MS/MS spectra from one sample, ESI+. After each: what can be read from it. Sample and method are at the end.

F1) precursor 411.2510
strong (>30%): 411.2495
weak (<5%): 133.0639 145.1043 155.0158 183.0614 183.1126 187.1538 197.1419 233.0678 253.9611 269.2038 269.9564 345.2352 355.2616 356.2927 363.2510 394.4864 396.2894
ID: Composition C24H36NaO4+; not identified further. This ion alone may not settle the call. tR 355 s.

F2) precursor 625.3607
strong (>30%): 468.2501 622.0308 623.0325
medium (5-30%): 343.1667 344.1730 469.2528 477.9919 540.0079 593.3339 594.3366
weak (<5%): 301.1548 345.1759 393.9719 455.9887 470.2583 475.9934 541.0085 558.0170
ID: Composition C34H49N4O7+; not identified further. A better scan would help confirm this. Some main peaks are unassigned, so the spectrum may be mixed. tR 232 s.

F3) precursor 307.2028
strong (>30%): 122.0959 [C8H12N+] 182.1179 [C10H16NO2+]
medium (5-30%): 105.0681 108.0785 109.0861 119.0848 [C9H11+] 123.1015 126.0915 [C7H12NO+] 136.1123 [C9H14N+] 164.1069 [C10H14NO+] 180.1001 [C10H14NO2+] 183.1207 247.1804 [C15H23N2O+ loss of C2H4O2] 248.1845
weak (<5%): 120.0854 165.0893 [C10H13O2+] 221.1165 [C13H17O3+ loss of C4H10N2] 287.1964
ID: Tentative composition C17H27N2O3+. (p = 0.51). tR 249 s.

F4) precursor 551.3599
strong (>30%): 300.1833 301.1916 426.2761 551.3592 [precursor]
medium (5-30%): 299.1766 302.1937 425.2666 [C27H37O4+] 427.2790 428.2786 [C26H38NO4+] 549.3447
weak (<5%): 122.0961 126.0922 166.0860 180.1027 424.2586
ID: Tentative composition C32H47N4O4+. (p = 0.50). tR 262 s.

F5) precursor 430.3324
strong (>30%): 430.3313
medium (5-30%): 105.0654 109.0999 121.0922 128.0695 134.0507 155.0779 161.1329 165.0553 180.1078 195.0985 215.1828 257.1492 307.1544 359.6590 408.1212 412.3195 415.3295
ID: Tentative composition C27H44NO3+. tR 240 s.

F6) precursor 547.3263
strong (>30%): 255.1493 [C16H19N2O+] 422.2435 423.2467
medium (5-30%): 256.1516 424.2521 547.3258 [precursor]
weak (<5%): 257.1655 271.1458 299.1772 300.1845 334.1958 362.2247 [C23H28N3O+] 363.2267 425.2641
ID: C32H43N4O4+; most likely C32H42N4O4 as [M+H]+. No structure assigned. (p = 0.80). tR 296 s.

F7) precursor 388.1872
strong (>30%): 133.0646 [C9H9O+] 191.0705 [C11H11O3+] 388.1869 [precursor]
medium (5-30%): 105.0682 [C8H9+] 112.0855 [C5H10N3+] 146.1203 151.0387 [C8H7O3+] 173.0593 [C11H9O2+] 179.0693 [C10H11O3+] 180.0838 190.0883 192.0734 216.0693 233.0915 [C12H13N2O3+] 311.1280 [C19H19O4+ loss of CH7N3O] 353.1506 [C20H21N2O4+ loss of H2O + NH3] 370.1755 [C20H24N3O4+ loss of H2O] 371.1587 [C20H23N2O5+ loss of NH3]
ID: C20H26N3O5+; most likely C20H25N3O5 as [M+H]+. No structure assigned. (p = 0.82). tR 206 s.

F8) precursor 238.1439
strong (>30%): 178.1226 [C11H16NO+ loss of C2H4O2]
medium (5-30%): 95.0543 109.0630 109.1037 119.0838 [C9H11+] 121.0887 127.0112 130.0663 [C9H8N+] 131.0875 133.1027 136.1109 [C9H14N+] 148.0741 [C9H10NO+ loss of C4H10O2] 151.1324 174.0596 176.0556 179.1265 209.1037 238.1448 [precursor]
ID: Tentative composition C13H20NO3+. (p = 0.80). tR 293 s.

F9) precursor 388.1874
strong (>30%): 133.0643 [C9H9O+] 191.0703 [C11H11O3+] 388.1874 [precursor]
medium (5-30%): 105.0675 112.0851 121.0669 134.0679 151.0388 [C8H7O3+] 163.0760 [C10H11O2+] 179.0700 [C10H11O3+] 190.0882 192.0747 233.0914 [C12H13N2O3+] 261.1372 [C18H17N2+] 311.1299 [C19H19O4+ loss of CH7N3O] 353.1482 [C20H21N2O4+ loss of H2O + NH3] 370.1772 [C20H24N3O4+ loss of H2O] 371.1608 [C20H23N2O5+ loss of NH3]
ID: C20H26N3O5+; most likely C20H25N3O5 as [M+H]+. No structure assigned. (p = 0.82). tR 208 s.

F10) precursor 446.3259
strong (>30%): 161.1324 [C12H17+] 271.2047 [C19H27O+] 273.2207 [C19H29O+] 428.3143 [C27H42NO3+ loss of H2O] 429.3187 430.3313
medium (5-30%): 105.0672 129.0695 [C10H9+] 156.1015 [C8H14NO2+] 159.1191 168.0961 255.2088 [C19H27+] 256.0843 261.0631 363.1599 370.0869 431.3362 446.3223 [precursor]
ID: Tentative composition C27H44NO4+. (p = 0.90). tR 248 s.

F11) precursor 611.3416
strong (>30%): 168.1013 [C9H14NO2+] 275.1746 [C16H23N2O2+] 293.1856 [C16H25N2O3+]
medium (5-30%): 108.0806 [C7H10N+] 150.0911 [C9H12NO+] 169.1071 180.1014 [C10H14NO2+] 233.1629 [C14H21N2O+] 276.1797 294.1889
weak (<5%): 126.0912 151.0937 166.0853 250.1654 291.1668 305.1884 593.3349 611.3422 [precursor]
ID: C33H47N4O7+; most likely C33H46N4O7 as [M+H]+. No structure assigned. (p = 0.83). tR 275 s.

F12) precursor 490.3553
strong (>30%): 273.2227 [C19H29O+] 430.3331 [C27H44NO3+ loss of C2H4O2] 490.3542 [precursor]
medium (5-30%): 121.0646 [C8H9O+] 161.1331 [C12H17+] 255.2116 [C19H27+] 274.2257 383.2956 [C26H39O2+] 384.2987 412.3222 [C27H42NO2+ loss of C2H6O3] 413.3241 431.3359 472.3427 [C29H46NO4+ loss of H2O]
weak (<5%): 147.1171 161.0963 [C11H13O+] 165.0911 [C10H13O2+] 178.1229 [C11H16NO+] 256.2151
ID: C29H48NO5+; most likely C29H47NO5 as [M+H]+. No structure assigned. A better scan would help confirm this. (p = 0.85). tR 267 s.

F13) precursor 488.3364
strong (>30%): 271.2041 [C19H27O+] 273.2216 [C19H29O+] 381.2768 [C26H37O2+] 428.3148 [C27H42NO3+ loss of C2H4O2] 429.3186 488.3328 [precursor]
medium (5-30%): 121.1011 [C9H13+] 149.0955 [C10H13O+] 157.1003 [C12H13+] 159.1154 [C12H15+] 161.1308 [C12H17+] 165.0913 [C10H13O2+] 253.1971 255.2104 [C19H27+] 410.3026 [C27H40NO2+ loss of C2H6O3] 412.3212 [C27H42NO2+ loss of C2H4O3] 443.3157 [C28H43O4+ loss of CH3NO] 470.3255 [C29H44NO4+ loss of H2O]
ID: [M+H]+ of C29H45NO5; a weak lead is CC(=O)OC1CCC2(C)C(CCC3C2CCC2(C)C3CC3OC4(OCC(C)CC4=NO)C(C)C32)C1 or something close to it. (p = 0.51). tR 259 s.
Ranked candidates for C29H45NO5 [M+H]+: CC(=O)OC1CCC2(C)C(CCC3C2CCC2(C)C3CC3OC4(OCC(C)CC4=NO)C(C)C32)C1, p=0.08 | CC(=O)OC1CCC2(C)C(CCC3C2CCC2(C)C3CC3OC4(CC(C)CO4)C(=NO)C(C)C32)C1, p=0.04 | something else, p=0.88

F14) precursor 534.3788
strong (>30%): 299.2372 [C21H31O+] 456.3466 [C29H46NO3+ loss of C2H6O3] 474.3580 [C29H48NO4+ loss of C2H4O2] 475.3610 534.3773 [precursor]
medium (5-30%): 121.0640 [C8H9O+] 178.1237 [C11H16NO+] 196.1374 255.2159 281.2284 [C21H29+] 300.2398 317.2477 [C21H33O2+] 427.3213 [C28H43O3+] 428.3231 457.3493 476.3616 516.3679 [C31H50NO5+ loss of H2O] 517.3698
ID: C31H52NO6+; most likely C31H51NO6 as [M+H]+. No structure assigned. (p = 0.71). tR 261 s.

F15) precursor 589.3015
strong (>30%): 464.2188 465.2226
medium (5-30%): 297.1238 [C17H17N2O3+] 298.1277 404.1934 450.2016 466.2288 467.2357 [C30H31N2O3+] 589.3006
weak (<5%): 180.1035 271.1061 285.1589 299.1364 302.1384 406.2147 463.2084 558.0110 587.2945
ID: C33H41N4O6+; most likely C33H40N4O6 as [M+H]+. No structure assigned. Class: Tetrapyrroles and derivatives. (p = 0.79). tR 251 s.
Ranked candidates for C33H40N4O6 [M+H]+: CCC1=C(C)C(C=c2[nH]c(=Cc3[nH]c(CC4NC(=O)C(C)=C4CC)c(C)c3CCC(=O)O)c(CCC(=O)O)c2C)=NC1=O, p=0.28 | something else, p=0.72

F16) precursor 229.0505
strong (>30%): 128.0629 157.0645 [C11H9O+ loss of C2O3] 185.0604 [C12H9O2+ loss of CO2] 229.0494 [precursor]
medium (5-30%): 95.0818 103.0555 107.0577 117.0692 129.0655 131.0482 [C9H7O+ loss of C4H2O3] 138.1415 153.1015 158.0688 168.0566 173.0631 174.0654 187.0985 195.0614
ID: Tentative composition C13H9O4+. (p = 0.73). tR 232 s.
Ranked candidates for C13H8O4 [M+H]+: Urolithin, O=c1oc2cc(O)ccc2c2ccc(O)cc12, p=0.38 | 4-methylpyrano[2,3-f]chromene-2,10-dione, Cc1cc(=O)oc2c1ccc1occc(=O)c12, p=0.05 | something else, p=0.57

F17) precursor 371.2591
strong (>30%): 145.0284 [C9H5O2+] 177.0551 [C10H9O3+]
medium (5-30%): 117.0339 [C8H5O+] 136.0508 145.1015 [C11H13+] 146.0337 147.1164 [C11H15+] 149.0595 [C9H9O2+] 151.0747 [C9H11O2+] 159.1160 [C12H15+] 161.0599 [C10H9O2+] 178.0585 213.1668 219.0625 221.0580 253.0855 254.0915 285.1143
ID: Composition C24H35O3+; not identified further. A better scan would help confirm this. (p = 0.94). tR 355 s.

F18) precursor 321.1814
strong (>30%): 108.0801 [C7H10N+] 136.0754 [C8H10NO+] 150.0908 [C9H12NO+] 168.1024 [C9H14NO2+] 178.0850 [C10H12NO2+] 196.0957 [C10H14NO3+]
medium (5-30%): 122.0966 [C8H12N+] 126.0913 [C7H12NO+] 132.0809 [C9H10N+] 134.0968 [C9H12N+] 151.0961 169.1039 214.0845 228.0995 [C14H14NO2+ loss of C3H11NO2] 233.1660 [C14H21N2O+ loss of C3H4O3] 256.0976 261.1603 [C15H21N2O2+ loss of C2H4O2] 275.1735 [C16H23N2O2+ loss of CH2O2]
ID: C17H25N2O4+; most likely C17H24N2O4 as [M+H]+. No structure assigned. (p = 0.87). tR 224 s.

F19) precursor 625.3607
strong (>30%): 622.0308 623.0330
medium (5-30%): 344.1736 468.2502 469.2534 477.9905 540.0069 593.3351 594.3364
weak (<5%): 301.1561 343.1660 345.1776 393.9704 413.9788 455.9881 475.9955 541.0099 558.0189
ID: Composition C34H49N4O7+; not identified further. A better scan would help confirm this. Some main peaks are unassigned, so the spectrum may be mixed. tR 233 s.

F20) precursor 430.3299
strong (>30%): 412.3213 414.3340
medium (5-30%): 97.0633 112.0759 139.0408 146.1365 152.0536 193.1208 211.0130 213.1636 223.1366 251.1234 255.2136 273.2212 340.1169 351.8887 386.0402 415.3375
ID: Tentative composition C27H44NO3+. A better scan would help confirm this. tR 273 s.

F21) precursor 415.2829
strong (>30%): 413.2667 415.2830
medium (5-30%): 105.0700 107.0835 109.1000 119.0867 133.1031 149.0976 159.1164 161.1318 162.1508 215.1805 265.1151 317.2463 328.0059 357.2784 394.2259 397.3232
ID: Composition C24H40NaO4+; not identified further. A better scan would help confirm this. tR 379 s.

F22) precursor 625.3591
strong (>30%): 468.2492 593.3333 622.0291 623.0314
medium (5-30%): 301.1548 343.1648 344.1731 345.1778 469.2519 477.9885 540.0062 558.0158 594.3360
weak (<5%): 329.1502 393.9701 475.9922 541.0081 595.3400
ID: C34H49N4O7+; most likely C34H48N4O7 as [M+H]+. No structure assigned. Some main peaks are unassigned, so the spectrum may be mixed. tR 226 s.

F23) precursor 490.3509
strong (>30%): 255.2105 [C19H27+] 273.2235 383.2929 [C26H39O2+] 430.3281 [C27H44NO3+ loss of C2H4O2] 431.3328 472.3423 [C29H46NO4+ loss of H2O] 490.3536 [precursor]
medium (5-30%): 100.0746 [C5H10NO+] 133.0990 135.1155 [C10H15+] 161.1333 [C12H17+] 165.0931 178.1199 213.1606 274.2237 394.2321 412.3209 [C27H42NO2+ loss of C2H6O3] 428.3127 [C27H42NO3+ loss of C2H6O2]
ID: Tentative composition C29H48NO5+. (p = 0.52). tR 299 s.

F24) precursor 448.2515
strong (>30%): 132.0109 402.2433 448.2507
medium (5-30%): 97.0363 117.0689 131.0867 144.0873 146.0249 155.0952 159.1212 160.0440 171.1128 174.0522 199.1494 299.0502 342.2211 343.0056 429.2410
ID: Precursor loses CH2O2 to 402.2433. No formula scored well. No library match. tR 382 s.

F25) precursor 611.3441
strong (>30%): 180.1038 344.1724 345.1769 470.2623 [C26H36N3O5+] 471.2632 486.2581 [C26H36N3O6+] 608.8138 609.3173
medium (5-30%): 133.0862 136.0757 [C8H10NO+] 155.0708 [C8H11O3+] 182.0797 [C9H12NO3+] 285.1299 [C14H21O6+] 303.1303 [C11H19N4O6+] 343.1639 [C19H23N2O4+] 346.1835 [C16H28NO7+] 468.2483 608.3126
ID: C33H47N4O7+; most likely C33H46N4O7 as [M+H]+. No structure assigned. A better scan would help confirm this. (p = 0.89). tR 207 s.
Ranked candidates for C33H46N4O7 [M+H]+: CCC1C(C=C2NC(Cc3[nH]c(CC4NC(=O)C(C(C)O)=C4C)c(C)c3CCC(=O)O)=C(CCC(=O)O)C2C)NC(=O)C1C, p=0.05 | CC=C1C(O)NC(Cc2[nH]c(C=c3[nH]c(=C(O)C4NC(=O)C(C)C4CC)c(C)c3CCC(=O)O)c(CCC(=O)O)c2C)C1C, p=0.05 | something else, p=0.90

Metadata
Organism or sample type: Homo sapiens
Acquired on: maXis
Study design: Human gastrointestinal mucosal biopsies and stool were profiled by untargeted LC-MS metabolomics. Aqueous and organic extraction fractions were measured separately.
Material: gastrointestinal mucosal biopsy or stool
Method: organic extract, maXis
Dataset: Human dataset
Tags: Human, Gastrointestinal tract
MassIVE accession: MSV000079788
